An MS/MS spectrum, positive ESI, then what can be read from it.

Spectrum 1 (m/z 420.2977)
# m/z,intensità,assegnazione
240.233,100,C15H30NO+
223.206,13,C15H27O+
205.195,15,C15H25+
149.133,5,C11H17+
135.117,6,C10H15+
109.101,4,C8H13+
97.101,5,C7H13+
95.086,5,C7H11+
83.086,8,C6H11+
81.070,4,C6H9+
69.070,7,C5H9+
ID: Ion formula probably C21H42NO7+. A better scan would help confirm this. Elutes at 8.8 min.

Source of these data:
Source given for the study: 818|Bacteroides thetaiotaomicron
Instrument: Q Exactive
Sample: treatment: Buns extract; method: C18 reverse phase, positive mode, Q Exactive; time: 72 h; extract: C18 SPE, methanol-water (1:1); medium: PSB
Study: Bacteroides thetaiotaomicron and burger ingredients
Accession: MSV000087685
